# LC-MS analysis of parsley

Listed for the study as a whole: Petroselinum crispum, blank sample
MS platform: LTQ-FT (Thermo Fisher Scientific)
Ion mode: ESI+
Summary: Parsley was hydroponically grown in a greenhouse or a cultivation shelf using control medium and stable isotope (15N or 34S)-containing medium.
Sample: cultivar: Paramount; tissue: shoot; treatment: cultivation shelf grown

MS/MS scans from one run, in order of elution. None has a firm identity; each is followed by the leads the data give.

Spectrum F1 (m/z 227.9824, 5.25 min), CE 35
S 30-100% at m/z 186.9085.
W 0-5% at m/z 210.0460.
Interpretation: Reads as inorganic or metal-containing ion.

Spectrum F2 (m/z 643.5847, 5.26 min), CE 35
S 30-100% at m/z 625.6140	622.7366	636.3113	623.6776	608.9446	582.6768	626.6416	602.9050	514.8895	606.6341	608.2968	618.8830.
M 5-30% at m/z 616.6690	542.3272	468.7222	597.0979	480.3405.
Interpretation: Reads as inorganic or metal-containing ion.

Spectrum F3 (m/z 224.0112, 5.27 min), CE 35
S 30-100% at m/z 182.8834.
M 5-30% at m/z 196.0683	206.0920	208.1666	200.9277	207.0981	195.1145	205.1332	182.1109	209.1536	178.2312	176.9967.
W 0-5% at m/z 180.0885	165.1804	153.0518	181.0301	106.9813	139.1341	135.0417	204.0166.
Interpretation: Reads as inorganic or metal-containing ion. A better scan would help confirm this.

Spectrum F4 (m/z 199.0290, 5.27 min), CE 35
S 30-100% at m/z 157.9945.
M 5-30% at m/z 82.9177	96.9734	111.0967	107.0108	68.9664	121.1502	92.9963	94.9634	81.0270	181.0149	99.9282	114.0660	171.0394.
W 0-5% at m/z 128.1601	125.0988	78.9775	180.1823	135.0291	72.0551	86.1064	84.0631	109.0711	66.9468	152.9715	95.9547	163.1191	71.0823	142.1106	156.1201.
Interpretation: Unknown.

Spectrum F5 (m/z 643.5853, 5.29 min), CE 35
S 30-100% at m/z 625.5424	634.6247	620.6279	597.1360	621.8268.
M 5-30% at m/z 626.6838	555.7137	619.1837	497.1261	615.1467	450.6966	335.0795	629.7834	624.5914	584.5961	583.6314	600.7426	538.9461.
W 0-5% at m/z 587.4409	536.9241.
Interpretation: Reads as inorganic or metal-containing ion.

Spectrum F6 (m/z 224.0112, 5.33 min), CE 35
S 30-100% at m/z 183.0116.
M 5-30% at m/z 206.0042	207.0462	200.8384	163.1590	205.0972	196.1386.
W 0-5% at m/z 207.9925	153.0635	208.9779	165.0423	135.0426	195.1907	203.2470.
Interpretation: Reads as inorganic or metal-containing ion. A better scan would help confirm this.

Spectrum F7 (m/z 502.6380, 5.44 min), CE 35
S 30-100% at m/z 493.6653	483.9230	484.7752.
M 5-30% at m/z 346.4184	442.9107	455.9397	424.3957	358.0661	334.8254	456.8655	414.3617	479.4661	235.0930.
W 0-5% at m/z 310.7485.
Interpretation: Reads as inorganic or metal-containing ion. The spectrum may be mixed.

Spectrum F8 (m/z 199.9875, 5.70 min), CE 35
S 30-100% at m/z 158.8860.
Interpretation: Reads as inorganic or metal-containing ion. A better scan would help confirm this.
